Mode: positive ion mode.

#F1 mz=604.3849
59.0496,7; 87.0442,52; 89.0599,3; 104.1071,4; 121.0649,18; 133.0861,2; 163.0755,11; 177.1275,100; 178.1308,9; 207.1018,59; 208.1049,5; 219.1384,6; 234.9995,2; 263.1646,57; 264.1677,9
[M+NH4]+ of C34H50O8, probably Cc1cc(CCC(=O)OCCOCCOCCOC(=O)CCc2cc(C)c(O)c(C(C)(C)C)c2)cc(C(C)(C)C)c1O. Class: Benzene and substituted derivatives. Confidence 0.85. Eluted at 4.8 min.
Chance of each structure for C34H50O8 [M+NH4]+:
- 0.85 Cc1cc(CCC(=O)OCCOCCOCCOC(=O)CCc2cc(C)c(O)c(C(C)(C)C)c2)cc(C(C)(C)C)c1O
- 0.15 none of these
Fragment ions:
- 59.0496 C3H7O+
- 87.0442 C4H7O2+
- 121.0649 C8H9O+
- 163.0755 C10H11O2+
- 177.1275 C12H17O+ (piece *Cc1cc(C)c(O)c(C(C)(C)C)c1)
- 207.1018 C12H15O3+
- 219.1384 C14H19O2+ (piece *C(=O)CCc1cc(C)c(O)c(C(C)(C)C)c1)
- 263.1646 C16H23O3+ (piece *CCOC(=O)CCc1cc(C)c(O)c(C(C)(C)C)c1)

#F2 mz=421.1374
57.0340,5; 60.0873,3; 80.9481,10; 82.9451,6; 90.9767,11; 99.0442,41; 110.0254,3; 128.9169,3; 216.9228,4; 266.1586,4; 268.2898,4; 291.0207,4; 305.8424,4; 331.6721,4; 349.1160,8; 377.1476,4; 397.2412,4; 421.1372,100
Small ions: 99.0442 C5H7O2+, 57.0340 C3H5O+. Eluted at 4.5 min.

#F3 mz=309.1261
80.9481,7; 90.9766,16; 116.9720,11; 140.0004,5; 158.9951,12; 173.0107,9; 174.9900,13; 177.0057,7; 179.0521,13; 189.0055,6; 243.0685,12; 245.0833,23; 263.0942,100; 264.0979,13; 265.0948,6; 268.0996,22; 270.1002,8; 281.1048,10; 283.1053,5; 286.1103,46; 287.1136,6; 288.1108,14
Reads as metal adduct ion. Confidence 0.55. Eluted at 4.9 min.

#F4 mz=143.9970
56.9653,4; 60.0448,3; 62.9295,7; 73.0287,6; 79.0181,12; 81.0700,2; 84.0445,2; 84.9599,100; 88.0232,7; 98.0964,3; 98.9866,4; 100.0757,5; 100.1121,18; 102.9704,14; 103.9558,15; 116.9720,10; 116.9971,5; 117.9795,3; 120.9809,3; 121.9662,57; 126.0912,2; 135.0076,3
Reads as inorganic or metal-containing ion. Confidence 0.80. Eluted at 4.9 min.

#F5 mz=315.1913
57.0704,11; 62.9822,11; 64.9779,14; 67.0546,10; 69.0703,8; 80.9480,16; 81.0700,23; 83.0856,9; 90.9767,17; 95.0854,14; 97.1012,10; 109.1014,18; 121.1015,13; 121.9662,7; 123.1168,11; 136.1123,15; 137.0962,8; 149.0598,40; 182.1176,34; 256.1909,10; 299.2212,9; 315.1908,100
Tentative formulas, best first: C15H27N2O5+ (76% of fragment height). Small ions: 137.0962 C9H13O+, 136.1123 C9H14N+, 123.1168 C9H15+, 121.1015 C9H13+, 109.1014 C8H13+, 97.1012 C7H13+, 95.0854 C7H11+, 83.0856 C6H11+, 81.0700 C6H9+, 69.0703 C5H9+, 67.0546 C5H7+, 57.0704 C4H9+. Eluted at 4.9 min.

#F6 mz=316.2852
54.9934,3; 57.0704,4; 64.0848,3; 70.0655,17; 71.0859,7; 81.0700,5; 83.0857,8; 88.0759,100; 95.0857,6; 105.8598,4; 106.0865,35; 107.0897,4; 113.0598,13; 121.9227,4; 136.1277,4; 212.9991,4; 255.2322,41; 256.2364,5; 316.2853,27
Likely N,N-bis(2-hydroxyethyl)tetradecanamide, CCCCCCCCCCCCCC(=O)N(CCO)CCO or a close isomer (C18H37NO3, [M+H]+). Class: Fatty Acyls. Confidence 0.70. Eluted at 4.7 min.
Chance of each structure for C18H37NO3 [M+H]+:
- 0.70 N,N-bis(2-hydroxyethyl)tetradecanamide, CCCCCCCCCCCCCC(=O)N(CCO)CCO
- 0.30 none of these
Fragment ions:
- 57.0704 C4H9+
- 70.0655 C4H8N+
- 71.0859 C5H11+
- 81.0700 C6H9+
- 83.0857 C6H11+
- 88.0759 C4H10NO+
- 95.0857 C7H11+
- 106.0865 C4H12NO2+
- 113.0598 C6H9O2+
- 255.2322 C16H31O2+ (loss of C2H7NO)
- 316.2853 precursor

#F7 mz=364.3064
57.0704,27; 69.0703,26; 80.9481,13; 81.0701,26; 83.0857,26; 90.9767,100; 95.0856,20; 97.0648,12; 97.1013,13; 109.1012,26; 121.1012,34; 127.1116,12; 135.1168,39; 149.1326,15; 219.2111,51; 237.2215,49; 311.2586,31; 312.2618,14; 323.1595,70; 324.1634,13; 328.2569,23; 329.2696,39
Ion formula C19H42NO5+; adduct and structure open. Class: Fatty Acyls. Confidence 1.00. Eluted at 4.9 min.
Fragment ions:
- 57.0704 C4H9+
- 69.0703 C5H9+
- 81.0701 C6H9+
- 83.0857 C6H11+
- 95.0856 C7H11+
- 97.0648 C6H9O+
- 97.1013 C7H13+
- 109.1012 C8H13+
- 121.1012 C9H13+
- 127.1116 C8H15O+
- 135.1168 C10H15+
- 149.1326 C11H17+
- 219.2111 C16H27+ (loss of C3H15NO5)
- 237.2215 C16H29O+ (loss of C3H13NO4)
- 311.2586 C19H35O3+ (loss of 2 H2O + NH3)
- 329.2696 C19H37O4+ (loss of H2O + NH3)

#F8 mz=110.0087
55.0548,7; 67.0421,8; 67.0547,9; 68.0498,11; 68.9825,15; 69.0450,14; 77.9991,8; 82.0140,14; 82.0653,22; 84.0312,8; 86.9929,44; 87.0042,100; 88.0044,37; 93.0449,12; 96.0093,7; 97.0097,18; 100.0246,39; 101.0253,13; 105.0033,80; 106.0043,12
Reads as magnesium adduct ion (MgC3H4NO2+). Confidence 0.96. Eluted at 4.8 min.

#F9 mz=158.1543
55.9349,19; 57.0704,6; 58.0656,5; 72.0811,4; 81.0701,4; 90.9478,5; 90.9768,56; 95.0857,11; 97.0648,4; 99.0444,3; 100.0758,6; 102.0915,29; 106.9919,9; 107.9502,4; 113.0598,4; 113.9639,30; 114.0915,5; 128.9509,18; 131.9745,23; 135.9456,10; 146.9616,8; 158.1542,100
Ion formula C9H20NO+; adduct and structure open. This scan alone may not settle the call. Eluted at 4.7 min.

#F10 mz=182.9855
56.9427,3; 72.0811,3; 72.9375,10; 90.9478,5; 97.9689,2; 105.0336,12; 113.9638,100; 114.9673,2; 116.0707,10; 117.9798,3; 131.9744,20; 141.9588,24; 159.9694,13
Reads as inorganic or metal-containing ion. Confidence 0.80. Eluted at 4.6 min.

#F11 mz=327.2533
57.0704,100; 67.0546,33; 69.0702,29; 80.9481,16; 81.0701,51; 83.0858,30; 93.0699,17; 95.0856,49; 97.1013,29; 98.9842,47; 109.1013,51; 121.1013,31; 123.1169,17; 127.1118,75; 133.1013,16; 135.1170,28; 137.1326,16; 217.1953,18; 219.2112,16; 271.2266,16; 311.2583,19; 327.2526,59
Tentatively the lipid MG 16:1;O (C19H36O5, [M+H-H2O]+). Confidence 0.56. Eluted at 4.9 min.
Fragment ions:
- 57.0704 C4H9+
- 67.0546 C5H7+
- 69.0702 C5H9+
- 81.0701 C6H9+
- 83.0858 C6H11+
- 93.0699 C7H9+
- 95.0856 C7H11+
- 97.1013 C7H13+
- 109.1013 C8H13+
- 121.1013 C9H13+
- 123.1169 C9H15+
- 127.1118 C8H15O+
- 133.1013 C10H13+ (loss of C9H22O4)
- 135.1170 C10H15+ (loss of C9H20O4)
- 137.1326 C10H17+ (loss of C9H18O4)
- 217.1953 C16H25+ (loss of C3H10O4)
- 219.2112 C16H27+ (loss of C3H8O4)
- 271.2266 C16H31O3+ (loss of C3H4O)
- 327.2526 precursor

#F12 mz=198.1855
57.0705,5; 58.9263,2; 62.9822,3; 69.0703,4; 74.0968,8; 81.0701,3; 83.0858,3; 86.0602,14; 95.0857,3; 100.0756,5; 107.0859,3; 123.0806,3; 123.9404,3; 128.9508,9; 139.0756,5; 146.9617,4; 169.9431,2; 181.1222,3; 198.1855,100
C12H24NO+; most likely C12H23NO as [M+H]+. No structure assigned. Confidence 0.82. Eluted at 4.6 min.
Chance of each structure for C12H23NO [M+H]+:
- 0.13 Azacyclotridecan-2-one, O=C1CCCCCCCCCCCN1
- 0.03 N-butyloct-7-enamide, C=CCCCCCC(=O)NCCCC
- 0.84 none of these
Fragment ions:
- 57.0705 C4H9+ (loss of C8H15NO)
- 69.0703 C5H9+ (loss of C7H15NO)
- 74.0968 C4H12N+ (loss of C8H12O)
- 81.0701 C6H9+ (loss of C6H15NO)
- 83.0858 C6H11+ (loss of C6H13NO)
- 86.0602 C4H8NO+ (loss of C8H16)
- 95.0857 C7H11+ (loss of C5H13NO)
- 100.0756 C5H10NO+ (loss of C7H14)
- 107.0859 C8H11+ (loss of C4H13NO)
- 198.1855 precursor

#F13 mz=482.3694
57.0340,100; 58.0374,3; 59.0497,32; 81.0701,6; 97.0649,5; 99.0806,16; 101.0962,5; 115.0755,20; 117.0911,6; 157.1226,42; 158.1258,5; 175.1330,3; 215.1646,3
C24H52NO8+; most likely C24H48O8 as [M+NH4]+. No structure assigned. Class: Organooxygen compounds. Confidence 0.88. Eluted at 4.6 min.
Chance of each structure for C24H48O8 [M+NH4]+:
- 0.22 C=CCOCC(C)OCC(C)OCC(C)OCC(C)OCC(C)OCC(C)OCC(C)O (in silico)
- 0.78 none of these
Fragment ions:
- 57.0340 C3H5O+
- 59.0497 C3H7O+
- 81.0701 C6H9+
- 97.0649 C6H9O+
- 99.0806 C6H11O+
- 101.0962 C6H13O+
- 115.0755 C6H11O2+
- 117.0911 C6H13O2+
- 157.1226 C9H17O2+

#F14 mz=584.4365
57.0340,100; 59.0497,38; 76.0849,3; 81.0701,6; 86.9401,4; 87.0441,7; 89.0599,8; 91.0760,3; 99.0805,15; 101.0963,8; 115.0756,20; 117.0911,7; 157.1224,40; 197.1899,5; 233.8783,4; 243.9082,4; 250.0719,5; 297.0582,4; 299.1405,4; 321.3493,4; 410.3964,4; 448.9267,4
C29H62NO10+; most likely C29H58O10 as [M+NH4]+. No structure assigned. Class: Organooxygen compounds. Confidence 0.85. Eluted at 4.9 min.
Chance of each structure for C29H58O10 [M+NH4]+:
- 0.14 C=COC(C)COC(C)COC(C)COC(C)COC(C)COC(C)COC(C)COC(C)COC(C)CO
- 0.03 C=COCC(C)OCC(C)OCC(C)OCC(C)OCC(C)OCC(C)OCC(C)OCC(C)OCC(C)O (in silico)
- 0.83 none of these
Fragment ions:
- 57.0340 C3H5O+
- 59.0497 C3H7O+
- 81.0701 C6H9+
- 87.0441 C4H7O2+
- 89.0599 C4H9O2+
- 99.0805 C6H11O+
- 101.0963 C6H13O+
- 115.0756 C6H11O2+
- 117.0911 C6H13O2+
- 157.1224 C9H17O2+
- 197.1899 C13H25O+

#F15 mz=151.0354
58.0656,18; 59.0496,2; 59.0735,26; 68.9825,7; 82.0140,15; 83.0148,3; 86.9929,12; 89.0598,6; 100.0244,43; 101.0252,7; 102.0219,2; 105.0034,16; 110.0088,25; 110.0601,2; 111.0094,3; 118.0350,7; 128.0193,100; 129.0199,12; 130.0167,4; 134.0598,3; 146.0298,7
Reads as magnesium adduct ion (MgC5H7N2O2+). This scan alone may not settle the call. Confidence 0.77. Eluted at 4.5 min.

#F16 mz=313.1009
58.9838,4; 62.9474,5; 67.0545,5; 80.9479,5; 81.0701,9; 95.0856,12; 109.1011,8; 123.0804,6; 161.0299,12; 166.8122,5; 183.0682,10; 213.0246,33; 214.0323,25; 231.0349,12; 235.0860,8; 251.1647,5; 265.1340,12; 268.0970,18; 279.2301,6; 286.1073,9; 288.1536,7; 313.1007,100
Small ions: 109.1011 C8H13+, 95.0856 C7H11+, 81.0701 C6H9+, 67.0545 C5H7+. Eluted at 4.5 min.

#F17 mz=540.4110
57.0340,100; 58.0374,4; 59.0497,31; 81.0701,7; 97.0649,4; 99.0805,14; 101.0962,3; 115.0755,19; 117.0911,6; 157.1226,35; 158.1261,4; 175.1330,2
C27H58NO9+; most likely C27H54O9 as [M+NH4]+. No structure assigned. Class: Organooxygen compounds. Confidence 0.90. Eluted at 4.9 min.
Chance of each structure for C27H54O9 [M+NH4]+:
- 0.19 C=CCOCC(C)OCC(C)OCC(C)OCC(C)OCC(C)OCC(C)OCC(C)OCC(C)O (in silico)
- 0.03 C=CCOC(C)COC(C)COC(C)COC(C)COC(C)COC(C)COC(C)COC(C)CO (in silico)
- 0.78 none of these
Fragment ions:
- 57.0340 C3H5O+
- 59.0497 C3H7O+
- 81.0701 C6H9+
- 97.0649 C6H9O+
- 99.0805 C6H11O+
- 115.0755 C6H11O2+
- 117.0911 C6H13O2+
- 157.1226 C9H17O2+

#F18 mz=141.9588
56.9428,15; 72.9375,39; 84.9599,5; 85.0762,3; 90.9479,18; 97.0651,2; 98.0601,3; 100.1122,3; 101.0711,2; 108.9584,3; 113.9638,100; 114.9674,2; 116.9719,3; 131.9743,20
Reads as inorganic or metal-containing ion. Confidence 0.80. Eluted at 4.9 min.

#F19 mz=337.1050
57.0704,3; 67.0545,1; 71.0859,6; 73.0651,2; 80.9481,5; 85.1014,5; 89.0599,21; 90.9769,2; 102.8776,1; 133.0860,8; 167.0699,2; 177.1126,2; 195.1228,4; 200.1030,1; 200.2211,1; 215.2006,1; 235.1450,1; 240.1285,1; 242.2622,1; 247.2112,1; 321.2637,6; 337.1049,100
[M+Na]+ of C18H18O5, probably Diethylene glycol dibenzoate, O=C(OCCOCCOC(=O)c1ccccc1)c1ccccc1. Another ion of the same compound would help confirm this. Confidence 0.79. Eluted at 4.9 min.
Fragment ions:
- 57.0704 C4H9+
- 67.0545 C5H7+
- 71.0859 C5H11+
- 73.0651 C4H9O+
- 85.1014 C6H13+
- 167.0699 C9H11O3+ (piece *OCCOC(=O)c1ccccc1)
- 337.1049 precursor

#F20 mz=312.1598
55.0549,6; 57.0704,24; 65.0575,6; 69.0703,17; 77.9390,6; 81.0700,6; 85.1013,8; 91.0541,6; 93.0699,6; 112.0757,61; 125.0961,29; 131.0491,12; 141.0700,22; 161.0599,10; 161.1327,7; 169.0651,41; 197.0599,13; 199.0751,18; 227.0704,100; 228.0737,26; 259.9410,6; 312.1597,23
[M+H]+ of C19H21NO3; best candidate, uncertain: Piperettine, O=C(C=CC=CC=Cc1ccc2c(c1)OCO2)N1CCCCC1. Class: Benzodioxoles. Confidence 0.69. Eluted at 4.8 min.
Chance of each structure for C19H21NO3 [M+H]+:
- 0.69 Piperettine, O=C(C=CC=CC=Cc1ccc2c(c1)OCO2)N1CCCCC1
- 0.31 none of these
Fragment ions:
- 55.0549 C4H7+
- 57.0704 C4H9+
- 69.0703 C5H9+
- 81.0700 C6H9+
- 85.1013 C6H13+
- 91.0541 C7H7+
- 93.0699 C7H9+
- 112.0757 C6H10NO+
- 125.0961 C8H13O+ (loss of C11H9NO2)
- 131.0491 C9H7O+ (loss of C10H15NO2)
- 141.0700 C11H9+ (loss of C8H13NO3)
- 161.0599 C10H9O2+ (loss of C9H13NO)
- 161.1327 C12H17+ (loss of C7H5NO3)
- 169.0651 C12H9O+ (loss of C7H13NO2)
- 197.0599 C13H9O2+ (loss of C6H13NO)
- 199.0751 C13H11O2+ (loss of C6H11NO)
- 227.0704 C14H11O3+ (loss of C5H11N)
- 312.1597 precursor

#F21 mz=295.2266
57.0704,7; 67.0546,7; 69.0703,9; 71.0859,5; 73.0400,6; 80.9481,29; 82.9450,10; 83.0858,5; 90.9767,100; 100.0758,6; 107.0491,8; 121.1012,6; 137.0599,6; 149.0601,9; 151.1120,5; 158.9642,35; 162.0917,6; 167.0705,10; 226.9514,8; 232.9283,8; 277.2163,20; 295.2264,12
C18H31O3+; most likely C18H30O3 as [M+H]+. No structure assigned. Much of the strong signal is not assigned to this ion. Eluted at 4.9 min.

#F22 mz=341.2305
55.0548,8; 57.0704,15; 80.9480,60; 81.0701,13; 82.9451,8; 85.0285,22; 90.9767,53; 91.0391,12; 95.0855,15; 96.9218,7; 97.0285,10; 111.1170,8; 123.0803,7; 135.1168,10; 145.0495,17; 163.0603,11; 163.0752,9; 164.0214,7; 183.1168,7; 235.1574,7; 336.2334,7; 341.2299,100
Small ions: 163.0603 C6H11O5+, 145.0495 C6H9O4+, 135.1168 C10H15+, 123.0803 C8H11O+, 111.1170 C8H15+, 97.0285 C5H5O2+, 95.0855 C7H11+, 91.0391 C3H7O3+, 85.0285 C4H5O2+, 81.0701 C6H9+, 57.0704 C4H9+. Possible markers: 163.0603 (hexose oxonium). Eluted at 4.9 min.

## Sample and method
Organism: Homo sapiens
Acquired on: Q Exactive
This injection: material: human milk
MassIVE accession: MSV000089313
